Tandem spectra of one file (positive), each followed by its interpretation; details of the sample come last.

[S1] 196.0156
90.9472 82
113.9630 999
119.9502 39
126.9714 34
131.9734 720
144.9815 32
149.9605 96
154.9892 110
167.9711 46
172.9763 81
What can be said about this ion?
Likely inorganic or metal-containing ion. Observed at 4.1 min.

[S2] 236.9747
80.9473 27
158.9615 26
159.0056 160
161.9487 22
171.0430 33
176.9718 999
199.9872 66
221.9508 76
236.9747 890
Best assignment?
Likely inorganic or metal-containing ion. Observed at 0.7 min.

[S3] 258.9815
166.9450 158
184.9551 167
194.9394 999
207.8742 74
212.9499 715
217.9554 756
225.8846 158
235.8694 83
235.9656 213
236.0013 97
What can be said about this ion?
Likely inorganic or metal-containing ion. Observed at 3.2 min.

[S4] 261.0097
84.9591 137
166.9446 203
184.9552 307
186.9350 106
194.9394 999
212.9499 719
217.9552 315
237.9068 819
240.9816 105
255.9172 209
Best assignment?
Likely inorganic or metal-containing ion. Observed at 3.1 min.

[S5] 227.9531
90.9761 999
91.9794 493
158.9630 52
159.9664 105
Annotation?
Likely inorganic or metal-containing ion. Observed at 0.6 min.

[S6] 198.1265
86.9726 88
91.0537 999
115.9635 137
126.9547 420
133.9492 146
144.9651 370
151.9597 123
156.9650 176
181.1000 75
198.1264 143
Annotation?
The ion is C14H16N+. Much of the strong signal is not assigned to this ion. Observed at 3.8 min.

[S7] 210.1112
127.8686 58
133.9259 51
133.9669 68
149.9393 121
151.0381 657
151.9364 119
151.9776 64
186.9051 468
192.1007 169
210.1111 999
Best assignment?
The ion is C11H16NO3+. A better scan would help confirm this. Observed at 0.9 min.
Peak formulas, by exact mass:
210.1111 precursor
192.1007 C11H14NO2+ loss of H2O
151.0381 C8H7O3+ loss of C3H9N

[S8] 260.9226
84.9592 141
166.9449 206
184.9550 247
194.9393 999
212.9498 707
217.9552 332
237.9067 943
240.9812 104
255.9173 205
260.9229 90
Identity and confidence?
Likely inorganic or metal-containing ion. Observed at 2.7 min.

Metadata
MS platform: Q Exactive
Study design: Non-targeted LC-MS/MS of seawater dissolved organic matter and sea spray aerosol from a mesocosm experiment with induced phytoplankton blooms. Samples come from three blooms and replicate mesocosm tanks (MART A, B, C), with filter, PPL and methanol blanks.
This injection: run type: blank
Dataset: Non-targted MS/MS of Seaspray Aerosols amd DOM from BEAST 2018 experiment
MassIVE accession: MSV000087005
